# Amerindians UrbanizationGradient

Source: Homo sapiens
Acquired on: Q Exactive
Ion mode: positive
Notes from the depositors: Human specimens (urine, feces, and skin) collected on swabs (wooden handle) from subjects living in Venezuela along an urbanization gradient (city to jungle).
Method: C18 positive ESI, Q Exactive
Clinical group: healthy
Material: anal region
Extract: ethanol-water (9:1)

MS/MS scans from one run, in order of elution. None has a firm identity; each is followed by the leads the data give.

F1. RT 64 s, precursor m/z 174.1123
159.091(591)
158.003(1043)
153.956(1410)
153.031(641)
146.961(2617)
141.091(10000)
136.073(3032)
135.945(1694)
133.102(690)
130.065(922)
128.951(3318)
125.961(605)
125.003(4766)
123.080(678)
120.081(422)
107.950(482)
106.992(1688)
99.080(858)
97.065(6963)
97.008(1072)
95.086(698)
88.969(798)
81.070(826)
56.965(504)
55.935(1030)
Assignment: Ion formula C8H16NO3+; adduct and structure open. A better scan would help confirm this. Much of the strong signal is not assigned to this ion.

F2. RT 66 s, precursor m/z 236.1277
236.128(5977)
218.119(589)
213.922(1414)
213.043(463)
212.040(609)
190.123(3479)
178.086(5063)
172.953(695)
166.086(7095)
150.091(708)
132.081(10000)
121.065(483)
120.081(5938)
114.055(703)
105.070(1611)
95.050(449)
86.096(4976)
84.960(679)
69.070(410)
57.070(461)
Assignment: Tentatively 2-(3-oxobutylamino)-3-phenylpropanoic acid, CC(=O)CCNC(Cc1ccccc1)C(=O)O (C13H17NO3, [M+H]+). A better scan would help confirm this. Confidence 0.68.
Ranked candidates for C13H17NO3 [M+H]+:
  2-(3-oxobutylamino)-3-phenylpropanoic acid, CC(=O)CCNC(Cc1ccccc1)C(=O)O, p=0.68
  2-amino-3-[4-(3-oxobutyl)phenyl]propanoic acid, CC(=O)CCc1ccc(CC(N)C(=O)O)cc1, p=0.03
  something else, p=0.29
Fragment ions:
  57.070 C4H9+
  69.070 C5H9+
  86.096 C5H12N+
  95.050 C6H7O+
  105.070 C8H9+
  114.055 C5H8NO2+
  120.081 C8H10N+
  121.065 C8H9O+
  132.081 C9H10N+
  150.091 C9H12NO+ (C4H6O2 lost)
  166.086 C9H12NO2+ (C4H6O lost)
  178.086 C10H12NO2+ (C3H6O lost)
  190.123 C12H16NO+ (CH2O2 lost)
  218.119 C13H16NO2+ (H2O lost)
  236.128 C13H18NO3+ precursor

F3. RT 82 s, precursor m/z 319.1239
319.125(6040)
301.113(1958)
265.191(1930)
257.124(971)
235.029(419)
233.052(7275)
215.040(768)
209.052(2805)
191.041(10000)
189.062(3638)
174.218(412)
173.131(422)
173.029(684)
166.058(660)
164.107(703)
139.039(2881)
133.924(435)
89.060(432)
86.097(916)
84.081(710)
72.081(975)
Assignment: Precursor loses H2O to 301.113. Small ions: 86.097 C5H12N+, 84.081 C5H10N+, 72.081 C4H10N+. No formula scored well. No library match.

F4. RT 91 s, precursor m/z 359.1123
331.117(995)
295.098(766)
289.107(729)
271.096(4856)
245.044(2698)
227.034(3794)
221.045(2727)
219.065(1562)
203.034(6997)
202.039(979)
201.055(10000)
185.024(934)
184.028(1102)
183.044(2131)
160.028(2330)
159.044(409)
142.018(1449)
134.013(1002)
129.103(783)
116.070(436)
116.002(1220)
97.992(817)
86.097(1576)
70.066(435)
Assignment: Small ions: 129.103 C6H13N2O+, 86.097 C5H12N+. No formula scored well. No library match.

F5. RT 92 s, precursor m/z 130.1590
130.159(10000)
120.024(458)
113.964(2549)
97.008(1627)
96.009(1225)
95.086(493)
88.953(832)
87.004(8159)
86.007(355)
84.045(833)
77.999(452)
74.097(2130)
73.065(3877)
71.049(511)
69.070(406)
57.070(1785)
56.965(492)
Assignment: Tentative composition C8H20N+. Much of the strong signal is not assigned to this ion.

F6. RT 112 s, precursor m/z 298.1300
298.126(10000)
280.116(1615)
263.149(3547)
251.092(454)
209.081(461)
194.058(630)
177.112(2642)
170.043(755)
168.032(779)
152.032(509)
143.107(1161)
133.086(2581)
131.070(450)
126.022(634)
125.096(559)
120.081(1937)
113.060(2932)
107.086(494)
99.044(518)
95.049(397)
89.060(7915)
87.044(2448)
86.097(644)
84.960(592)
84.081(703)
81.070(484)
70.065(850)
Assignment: Small ions: 120.081 C8H10N+, 107.086 C8H11+, 95.049 C6H7O+, 89.060 C4H9O2+, 87.044 C4H7O2+, 86.097 C5H12N+, 84.081 C5H10N+, 81.070 C6H9+, 70.065 C4H8N+. No formula scored well. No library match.

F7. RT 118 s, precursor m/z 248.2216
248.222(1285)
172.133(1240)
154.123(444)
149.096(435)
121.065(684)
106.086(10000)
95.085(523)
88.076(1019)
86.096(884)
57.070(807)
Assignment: Tentative composition C13H30NO3+. Confidence 0.63.
Fragment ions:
  57.070 C4H9+
  86.096 C5H12N+
  88.076 C4H10NO+
  95.085 C7H11+
  106.086 C4H12NO2+
  248.222 C13H30NO3+ precursor

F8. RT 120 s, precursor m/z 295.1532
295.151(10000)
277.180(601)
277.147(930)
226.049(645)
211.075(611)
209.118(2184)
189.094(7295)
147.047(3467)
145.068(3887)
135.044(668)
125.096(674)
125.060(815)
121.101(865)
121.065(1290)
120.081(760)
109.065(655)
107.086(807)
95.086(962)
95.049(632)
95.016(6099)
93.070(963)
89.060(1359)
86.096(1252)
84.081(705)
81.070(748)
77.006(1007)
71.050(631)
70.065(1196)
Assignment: Small ions: 121.065 C8H9O+, 120.081 C8H10N+, 109.065 C7H9O+, 107.086 C8H11+, 95.086 C7H11+, 95.049 C6H7O+, 93.070 C7H9+, 89.060 C4H9O2+, 86.096 C5H12N+, 84.081 C5H10N+, 81.070 C6H9+, 71.050 C4H7O+, 70.065 C4H8N+. No formula scored well. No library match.

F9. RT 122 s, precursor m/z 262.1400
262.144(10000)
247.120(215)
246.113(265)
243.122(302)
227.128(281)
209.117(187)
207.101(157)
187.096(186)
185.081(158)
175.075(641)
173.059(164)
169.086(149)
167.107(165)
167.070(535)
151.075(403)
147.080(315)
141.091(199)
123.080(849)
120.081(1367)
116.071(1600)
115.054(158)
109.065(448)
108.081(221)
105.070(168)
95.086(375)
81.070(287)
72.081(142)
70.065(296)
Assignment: Small ions: 120.081 C8H10N+, 116.071 C5H10NO2+, 108.081 C7H10N+, 105.070 C8H9+, 95.086 C7H11+, 81.070 C6H9+, 72.081 C4H10N+, 70.065 C4H8N+. Candidate ion formulas, none certain: C10H20N3O5+ (78% of fragment height). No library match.

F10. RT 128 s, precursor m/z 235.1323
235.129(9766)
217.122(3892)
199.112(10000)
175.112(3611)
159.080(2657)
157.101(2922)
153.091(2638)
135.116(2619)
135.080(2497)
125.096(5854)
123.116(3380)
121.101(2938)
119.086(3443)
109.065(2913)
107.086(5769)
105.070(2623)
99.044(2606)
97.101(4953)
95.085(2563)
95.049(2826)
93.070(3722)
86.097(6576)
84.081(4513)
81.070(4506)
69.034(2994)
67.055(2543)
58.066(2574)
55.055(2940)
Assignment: Precursor loses H2O to 217.122, 2 H2O to 199.112, C2H4O2 to 175.112. Small ions: 157.101 C12H13+, 135.116 C10H15+, 123.116 C9H15+, 119.086 C9H11+, 107.086 C8H11+, 105.070 C8H9+, 97.101 C7H13+, 95.085 C7H11+, 93.070 C7H9+, 86.097 C5H12N+, 84.081 C5H10N+, 81.070 C6H9+, 69.034 C4H5O+, 67.055 C5H7+, 58.066 C3H8N+, 55.055 C4H7+. No formula scored well. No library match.

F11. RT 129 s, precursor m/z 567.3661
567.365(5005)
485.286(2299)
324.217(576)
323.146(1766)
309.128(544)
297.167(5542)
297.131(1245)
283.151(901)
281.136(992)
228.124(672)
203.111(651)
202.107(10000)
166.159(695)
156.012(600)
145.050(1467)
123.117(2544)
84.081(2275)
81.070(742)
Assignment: Ion C30H51N2O8+, likely [M+H]+ of C30H50N2O8; structure open. A better scan would help confirm this. Confidence 0.70.
Fragment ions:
  81.070 C6H9+
  84.081 C5H10N+
  123.117 C9H15+
  145.050 C6H9O4+
  166.159 C11H20N+
  202.107 C9H16NO4+
  228.124 C11H18NO4+
  281.136 C10H21N2O7+
  283.151 C10H23N2O7+
  297.131 C10H21N2O8+
  297.167 C11H25N2O7+
  323.146 C12H23N2O8+
  324.217 C18H30NO4+
  485.286 C24H41N2O8+ (C6H10 lost)
  567.365 C30H51N2O8+ precursor

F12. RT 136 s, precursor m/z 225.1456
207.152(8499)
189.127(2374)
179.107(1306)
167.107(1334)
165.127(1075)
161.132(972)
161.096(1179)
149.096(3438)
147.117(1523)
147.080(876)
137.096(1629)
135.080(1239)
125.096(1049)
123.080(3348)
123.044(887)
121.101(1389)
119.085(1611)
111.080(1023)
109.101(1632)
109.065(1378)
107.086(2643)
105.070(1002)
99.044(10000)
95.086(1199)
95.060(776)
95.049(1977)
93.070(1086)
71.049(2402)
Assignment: Small ions: 71.049 C4H7O+. No formula scored well. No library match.

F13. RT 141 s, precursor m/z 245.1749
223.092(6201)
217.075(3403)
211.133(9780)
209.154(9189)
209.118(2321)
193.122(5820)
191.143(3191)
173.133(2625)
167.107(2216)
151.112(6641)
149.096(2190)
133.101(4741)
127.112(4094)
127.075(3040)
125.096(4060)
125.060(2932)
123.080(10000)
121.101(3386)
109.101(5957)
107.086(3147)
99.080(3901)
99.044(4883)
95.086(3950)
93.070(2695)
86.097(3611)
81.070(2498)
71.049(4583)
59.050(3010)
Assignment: Precursor loses 2 H2O to 209.154, 3 H2O to 191.143. Small ions: 109.101 C8H13+, 95.086 C7H11+, 86.097 C5H12N+, 81.070 C6H9+, 71.049 C4H7O+, 59.050 C3H7O+. No formula scored well. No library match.

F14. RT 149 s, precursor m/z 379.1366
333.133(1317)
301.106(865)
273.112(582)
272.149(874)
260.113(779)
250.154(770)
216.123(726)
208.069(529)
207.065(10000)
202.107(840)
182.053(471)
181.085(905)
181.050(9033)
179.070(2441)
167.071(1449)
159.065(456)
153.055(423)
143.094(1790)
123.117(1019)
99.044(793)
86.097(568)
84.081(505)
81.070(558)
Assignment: Tentative composition C19H23O8+. A better scan would help confirm this. Confidence 0.75.
Ranked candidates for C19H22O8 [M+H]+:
  COc1cc(C(=O)C(CO)c2cc(OC)c(O)c(OC)c2)cc(OC)c1O, p=0.13
  COc1cc(C(=O)C(CO)Oc2c(OC)cccc2OC)cc(OC)c1O, p=0.05
  something else, p=0.82
Fragment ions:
  81.070 C6H9+
  99.044 C5H7O2+
  123.117 C9H15+
  153.055 C8H9O3+
  159.065 C7H11O4+
  167.071 C9H11O3+
  179.070 C10H11O3+
  181.050 C9H9O4+
  207.065 C11H11O4+
  273.112 C16H17O4+
  301.106 C17H17O5+ (C2H6O3 lost)
  333.133 C18H21O6+ (CH2O2 lost)

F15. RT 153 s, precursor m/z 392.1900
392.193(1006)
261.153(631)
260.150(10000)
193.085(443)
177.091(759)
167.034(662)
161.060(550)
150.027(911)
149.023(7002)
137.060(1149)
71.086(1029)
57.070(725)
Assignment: Tentative composition C17H30NO9+. A better scan would help confirm this. Confidence 0.82.
Fragment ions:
  57.070 C4H9+
  71.086 C5H11+
  137.060 C8H9O2+
  149.023 C8H5O3+
  161.060 C10H9O2+
  167.034 C8H7O4+
  177.091 C11H13O2+
  193.085 C11H13O3+
  260.150 C12H22NO5+
  392.193 C17H30NO9+ precursor

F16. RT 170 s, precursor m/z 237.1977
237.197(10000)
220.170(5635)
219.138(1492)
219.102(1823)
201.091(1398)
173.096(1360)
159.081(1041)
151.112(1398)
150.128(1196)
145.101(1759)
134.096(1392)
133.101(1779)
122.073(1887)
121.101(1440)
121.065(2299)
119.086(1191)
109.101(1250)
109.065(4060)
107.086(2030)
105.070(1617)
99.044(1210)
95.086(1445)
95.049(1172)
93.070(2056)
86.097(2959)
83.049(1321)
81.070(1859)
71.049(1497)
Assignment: Small ions: 150.128 C10H16N+, 134.096 C9H12N+, 119.086 C9H11+, 109.101 C8H13+, 107.086 C8H11+, 105.070 C8H9+, 95.086 C7H11+, 93.070 C7H9+, 86.097 C5H12N+, 83.049 C5H7O+, 81.070 C6H9+, 71.049 C4H7O+. No formula scored well. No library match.

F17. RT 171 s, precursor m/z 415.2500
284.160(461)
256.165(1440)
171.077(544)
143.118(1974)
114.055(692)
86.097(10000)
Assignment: Small ions: 114.055 C5H8NO2+, 86.097 C5H12N+. No formula scored well. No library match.

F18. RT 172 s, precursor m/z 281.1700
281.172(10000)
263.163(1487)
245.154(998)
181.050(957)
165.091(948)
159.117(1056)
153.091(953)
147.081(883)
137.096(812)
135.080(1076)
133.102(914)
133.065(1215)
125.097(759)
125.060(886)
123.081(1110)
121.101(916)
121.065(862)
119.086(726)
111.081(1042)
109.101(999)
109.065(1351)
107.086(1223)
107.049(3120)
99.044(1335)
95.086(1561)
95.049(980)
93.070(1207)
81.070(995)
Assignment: Small ions: 159.117 C12H15+, 119.086 C9H11+, 111.081 C7H11O+, 109.101 C8H13+, 107.086 C8H11+, 95.086 C7H11+, 95.049 C6H7O+, 93.070 C7H9+, 81.070 C6H9+. No formula scored well. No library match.

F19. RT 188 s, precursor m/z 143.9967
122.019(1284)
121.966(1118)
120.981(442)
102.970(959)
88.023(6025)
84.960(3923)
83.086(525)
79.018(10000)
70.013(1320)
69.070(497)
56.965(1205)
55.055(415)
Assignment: Small ions: 79.018 C5H3O+. No formula scored well. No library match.
